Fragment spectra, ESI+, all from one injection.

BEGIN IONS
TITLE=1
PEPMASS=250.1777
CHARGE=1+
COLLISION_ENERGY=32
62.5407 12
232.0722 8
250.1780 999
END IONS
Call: The ion is C13H25NNaO2+. This ion alone may not settle the call. tR 718 s.

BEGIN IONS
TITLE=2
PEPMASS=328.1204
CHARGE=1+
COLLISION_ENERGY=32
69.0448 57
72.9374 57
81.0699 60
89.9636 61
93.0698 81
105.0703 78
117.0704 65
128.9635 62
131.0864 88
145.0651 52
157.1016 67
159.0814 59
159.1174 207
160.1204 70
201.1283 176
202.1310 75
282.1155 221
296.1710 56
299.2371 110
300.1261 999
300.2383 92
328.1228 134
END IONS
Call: Formula candidates: C16H15FN5O2+, score 0.27. Neutral losses: CO to 300.1261, CH2O2 to 282.1155. Low-mass fragments fit 159.1174 C12H15+, 157.1016 C12H13+, 117.0704 C9H9+, 105.0703 C8H9+, 93.0698 C7H9+, 81.0699 C6H9+, 69.0448 C3H5N2+. tR 715 s.

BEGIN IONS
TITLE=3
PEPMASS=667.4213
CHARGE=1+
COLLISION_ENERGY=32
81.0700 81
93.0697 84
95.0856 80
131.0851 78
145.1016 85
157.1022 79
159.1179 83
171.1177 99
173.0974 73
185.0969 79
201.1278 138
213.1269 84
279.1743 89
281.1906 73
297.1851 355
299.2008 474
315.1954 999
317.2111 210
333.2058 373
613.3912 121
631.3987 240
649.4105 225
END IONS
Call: Formula candidates: C32H65N2O8P2+, score 0.13. Neutral losses: H2O to 649.4105, 3 H2O to 613.3912. Low-mass fragments fit 145.1016 C11H13+, 131.0851 C10H11+, 95.0856 C7H11+, 93.0697 C7H9+, 81.0700 C6H9+. tR 717 s.

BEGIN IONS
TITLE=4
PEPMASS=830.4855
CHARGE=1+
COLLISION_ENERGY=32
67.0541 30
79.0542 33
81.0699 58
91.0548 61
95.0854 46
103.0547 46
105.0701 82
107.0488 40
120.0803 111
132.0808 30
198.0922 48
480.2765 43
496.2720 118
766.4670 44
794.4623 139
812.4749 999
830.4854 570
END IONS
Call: Neutral losses: H2O to 812.4749. Low-mass fragments fit 120.0803 C8H10N+, 105.0701 C8H9+, 91.0548 C7H7+, 81.0699 C6H9+. tR 715 s.

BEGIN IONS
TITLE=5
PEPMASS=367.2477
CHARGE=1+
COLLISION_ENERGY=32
69.0697 219 C5H9+
81.0705 296 C6H9+
83.0860 313 C6H11+
95.0860 219 C7H11+
111.0811 576 C7H11O+
117.0698 214 C9H9+
129.0919 344 C7H13O2+
145.1010 219 C11H13+
147.1174 204 C11H15+
155.0841 189
185.1342 292
281.1907 295 C20H25O+
299.2005 666 C20H27O2+
317.2150 999
335.2245 944
349.1841 249
END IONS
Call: Best ion formula, uncertain: C21H35O5+. tR 719 s.
Structure candidates for C21H34O5 [M+H]+, most likely first: 0.13 COC1CC2(CCC3(O2)C(C)C(=O)C(O)C2C(C)(C)CCCC23C)CO1; 0.06 COC1CC2(CCC3(O2)C(C)C(O)C(=O)C2C(C)(C)CCCC23C)CO1; 0.05 COC1CC2(CCC3(O2)C(C)C(=O)CC2C(C)(C)C(O)CCC23C)CO1; 0.76 not listed

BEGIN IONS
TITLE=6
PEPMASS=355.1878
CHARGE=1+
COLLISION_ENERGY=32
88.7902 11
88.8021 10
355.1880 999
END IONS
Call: Best ion formula, uncertain: C20H28NaO4+. A better scan would help confirm this. tR 721 s.

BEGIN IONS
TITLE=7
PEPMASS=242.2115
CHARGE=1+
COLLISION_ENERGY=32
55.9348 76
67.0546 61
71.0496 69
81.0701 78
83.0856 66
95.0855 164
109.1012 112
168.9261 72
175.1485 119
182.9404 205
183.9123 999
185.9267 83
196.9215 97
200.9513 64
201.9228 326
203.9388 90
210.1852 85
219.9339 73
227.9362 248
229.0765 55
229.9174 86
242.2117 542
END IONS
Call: The ion is C14H28NO2+. A better scan would help confirm this. Some main peaks are unassigned, so the spectrum may be mixed. The spectrum may be mixed. tR 715 s.

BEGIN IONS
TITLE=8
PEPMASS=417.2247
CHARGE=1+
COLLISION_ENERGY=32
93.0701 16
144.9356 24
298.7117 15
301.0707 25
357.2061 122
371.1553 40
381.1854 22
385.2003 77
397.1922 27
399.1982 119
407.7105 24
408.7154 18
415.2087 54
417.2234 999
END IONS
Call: Best ion formula, uncertain: C22H34NaO6+. tR 718 s.

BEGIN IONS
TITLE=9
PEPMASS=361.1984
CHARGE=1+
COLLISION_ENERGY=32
69.0697 48 C5H9+
81.0702 92 C6H9+
91.0536 48 C7H7+
93.0691 49 C7H9+
95.0852 60 C7H11+
99.0799 47 C6H11O+
105.0692 54 C8H9+
107.0853 55 C8H11+
117.0694 50 C9H9+
119.0853 57 C9H11+
129.0693 54 C10H9+
131.0866 49 C10H11+
133.0647 56 C9H9O+
135.0802 46 C9H11O+
143.0848 52 C11H11+
171.1158 48
213.1268 175
231.1363 56 C13H20NaO2+
307.2033 52
325.2151 306
343.2311 316
361.1973 999 C19H30NaO5+ (precursor)
END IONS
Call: Ion C19H30NaO5+, likely [M+Na]+ of C19H30O5; structure open. The spectrum may be mixed. tR 713 s.

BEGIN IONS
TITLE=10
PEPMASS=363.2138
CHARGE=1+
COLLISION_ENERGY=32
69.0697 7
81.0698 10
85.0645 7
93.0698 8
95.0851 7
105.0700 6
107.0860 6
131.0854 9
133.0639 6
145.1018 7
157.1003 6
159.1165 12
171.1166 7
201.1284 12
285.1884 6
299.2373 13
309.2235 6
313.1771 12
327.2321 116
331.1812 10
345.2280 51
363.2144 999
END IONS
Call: Low-mass fragments fit 171.1166 C13H15+, 159.1165 C12H15+, 145.1018 C11H13+, 131.0854 C10H11+, 107.0860 C8H11+, 105.0700 C8H9+, 95.0851 C7H11+, 93.0698 C7H9+, 85.0645 C5H9O+, 81.0698 C6H9+, 69.0697 C5H9+. tR 722 s.

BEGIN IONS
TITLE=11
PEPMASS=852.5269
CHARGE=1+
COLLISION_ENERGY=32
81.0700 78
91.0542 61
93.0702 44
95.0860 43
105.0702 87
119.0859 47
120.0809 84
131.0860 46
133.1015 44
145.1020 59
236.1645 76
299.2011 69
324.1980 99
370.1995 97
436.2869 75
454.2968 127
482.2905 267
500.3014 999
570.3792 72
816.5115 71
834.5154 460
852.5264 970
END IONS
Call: Neutral losses: H2O to 834.5154. Low-mass fragments fit 120.0809 C8H10N+, 105.0702 C8H9+, 91.0542 C7H7+, 81.0700 C6H9+. tR 716 s.

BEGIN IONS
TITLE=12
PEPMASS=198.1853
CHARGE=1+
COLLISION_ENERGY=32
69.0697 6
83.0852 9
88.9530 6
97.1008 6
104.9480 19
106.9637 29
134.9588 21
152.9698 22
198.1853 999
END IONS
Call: Best ion formula, uncertain: C12H24NO+. tR 722 s.

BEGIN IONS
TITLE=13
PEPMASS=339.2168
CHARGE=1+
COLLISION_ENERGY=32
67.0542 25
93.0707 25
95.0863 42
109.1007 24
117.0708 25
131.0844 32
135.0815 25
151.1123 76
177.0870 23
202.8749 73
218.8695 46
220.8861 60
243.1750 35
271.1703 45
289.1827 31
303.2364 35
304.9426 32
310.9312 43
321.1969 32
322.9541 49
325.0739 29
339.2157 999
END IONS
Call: Best ion formula, uncertain: C19H31O5+. tR 719 s.

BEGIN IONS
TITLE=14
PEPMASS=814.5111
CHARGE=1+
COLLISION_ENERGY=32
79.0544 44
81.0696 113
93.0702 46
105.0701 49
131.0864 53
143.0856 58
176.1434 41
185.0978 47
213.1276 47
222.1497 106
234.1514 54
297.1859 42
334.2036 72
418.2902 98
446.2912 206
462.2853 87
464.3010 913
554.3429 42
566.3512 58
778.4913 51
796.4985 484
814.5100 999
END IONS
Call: Low-mass fragments fit 143.0856 C11H11+, 105.0701 C8H9+, 93.0702 C7H9+, 81.0696 C6H9+. tR 719 s.

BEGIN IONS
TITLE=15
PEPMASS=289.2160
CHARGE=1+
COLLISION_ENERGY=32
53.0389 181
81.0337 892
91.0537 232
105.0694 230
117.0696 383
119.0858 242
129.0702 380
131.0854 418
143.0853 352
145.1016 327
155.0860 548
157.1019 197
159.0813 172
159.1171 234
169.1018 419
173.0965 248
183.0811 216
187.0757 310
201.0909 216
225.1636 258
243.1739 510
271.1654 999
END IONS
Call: Neutral losses: C2H6O to 243.1739. Low-mass fragments fit 159.1171 C12H15+, 157.1019 C12H13+, 145.1016 C11H13+, 143.0853 C11H11+, 131.0854 C10H11+, 129.0702 C10H9+, 119.0858 C9H11+, 117.0696 C9H9+, 105.0694 C8H9+, 91.0537 C7H7+, 81.0337 C5H5O+, 53.0389 C4H5+. The spectrum may be mixed. tR 720 s.

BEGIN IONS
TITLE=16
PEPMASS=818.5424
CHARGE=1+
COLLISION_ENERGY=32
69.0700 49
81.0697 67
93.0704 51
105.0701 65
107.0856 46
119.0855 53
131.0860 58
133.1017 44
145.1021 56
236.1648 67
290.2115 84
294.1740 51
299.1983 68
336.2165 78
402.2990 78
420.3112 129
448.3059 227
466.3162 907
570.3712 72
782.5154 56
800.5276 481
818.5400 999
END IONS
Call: Low-mass fragments fit 131.0860 C10H11+, 119.0855 C9H11+, 107.0856 C8H11+, 105.0701 C8H9+, 93.0704 C7H9+, 81.0697 C6H9+, 69.0700 C5H9+. tR 722 s.

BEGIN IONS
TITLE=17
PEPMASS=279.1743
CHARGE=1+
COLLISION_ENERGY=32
145.1020 21 C11H13+
149.0238 40
155.0854 19 C12H11+
167.0860 31 C13H11+
169.1024 21
181.1021 34 C14H13+
185.0971 30 C13H13O+
195.1179 51 C15H15+
197.0968 27 C14H13O+
199.1128 21 C14H15O+
201.0459 61
205.1007 26 C16H13+
209.0944 32
211.1109 29
219.0535 30
219.1258 25
223.1110 84 C16H15O+
235.1490 20 C18H19+
237.1250 40
251.1878 30
261.1638 99 C20H21+
279.1745 999 C20H23O+ (precursor)
END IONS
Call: A weak lead: FA 20:8, C20H24O2, [M+H-H2O]+. tR 720 s.

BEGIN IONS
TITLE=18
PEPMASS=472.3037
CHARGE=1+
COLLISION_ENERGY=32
81.0700 6 C6H9+
84.0798 5
107.0505 6
118.0671 11
118.0839 8
202.1574 7 C12H21NNa+
217.1474 12
263.1552 13
319.2081 6
325.2156 19
343.2214 39
358.2387 23 C22H32NO3+
388.3211 59 C25H42NO2+
410.3026 66 C25H41NNaO2+
410.4096 9
426.2888 6
428.3142 120 C25H43NNaO3+
454.2905 13
472.3045 999 C26H43NNaO5+ (precursor)
END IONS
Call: Ion C26H43NNaO5+, likely [M+Na]+ of C26H43NO5; structure open. tR 716 s.

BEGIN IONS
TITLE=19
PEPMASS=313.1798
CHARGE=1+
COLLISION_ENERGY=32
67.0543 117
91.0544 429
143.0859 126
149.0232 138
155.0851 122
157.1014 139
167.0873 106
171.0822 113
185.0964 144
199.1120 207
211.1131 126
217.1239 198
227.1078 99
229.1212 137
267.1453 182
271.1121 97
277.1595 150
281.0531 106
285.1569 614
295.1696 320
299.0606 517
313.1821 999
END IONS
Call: Neutral losses: H2O to 295.1696. Low-mass fragments fit 157.1014 C12H13+, 155.0851 C12H11+, 143.0859 C11H11+, 91.0544 C7H7+, 67.0543 C5H7+. The spectrum may be mixed. tR 715 s.

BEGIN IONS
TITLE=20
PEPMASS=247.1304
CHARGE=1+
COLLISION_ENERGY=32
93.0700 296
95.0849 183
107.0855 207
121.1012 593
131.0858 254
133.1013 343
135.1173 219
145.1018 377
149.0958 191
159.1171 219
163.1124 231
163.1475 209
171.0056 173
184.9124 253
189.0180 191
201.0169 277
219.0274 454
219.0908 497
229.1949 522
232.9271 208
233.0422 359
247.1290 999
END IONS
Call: Best ion formula, uncertain: C11H15N6O+. This spectrum alone may not be enough to confirm it. The spectrum may be mixed. tR 719 s.

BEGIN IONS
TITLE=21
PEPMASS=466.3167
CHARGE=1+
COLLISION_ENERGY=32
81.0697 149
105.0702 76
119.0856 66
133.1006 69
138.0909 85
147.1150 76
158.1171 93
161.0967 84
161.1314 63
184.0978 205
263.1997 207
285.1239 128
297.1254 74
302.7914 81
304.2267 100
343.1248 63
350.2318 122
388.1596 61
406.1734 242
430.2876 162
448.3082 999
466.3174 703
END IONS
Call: Ion C26H44NO6+, likely [M+H]+ of C26H43NO6; structure open. tR 715 s.

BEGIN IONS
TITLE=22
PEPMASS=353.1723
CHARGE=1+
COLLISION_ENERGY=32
55.0182 80 C3H3O+
55.0545 90 C4H7+
67.0544 102 C5H7+
69.0701 74 C5H9+
81.0700 143 C6H9+
83.0856 362 C6H11+
93.0700 351 C7H9+
99.0806 147 C6H11O+
111.0806 541 C7H11O+
125.0964 94 C8H13O+
129.0911 510 C7H13O2+
159.1167 86 C12H15+
161.1312 83
193.1242 64
201.1270 76 C14H17O+
205.1223 75 C13H17O2+
207.1383 162 C13H19O2+
219.1385 115 C14H19O2+
281.1892 79
299.2005 430
317.2110 748
335.2218 999
END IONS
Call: Best ion formula, uncertain: C20H26NaO4+. A better scan would help confirm this. The spectrum may be mixed. tR 718 s.

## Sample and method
Source: Homo sapiens
MS platform: Thermo Q Exactive HF-X Orbitrap
Preparation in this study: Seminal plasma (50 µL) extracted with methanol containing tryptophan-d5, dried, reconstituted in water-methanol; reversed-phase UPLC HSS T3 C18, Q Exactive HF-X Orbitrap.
Material: seminal plasma
Birth outcome: Not-live birth
Clinical group: low semen quality
Sample: seminal quality: LSQ
Project: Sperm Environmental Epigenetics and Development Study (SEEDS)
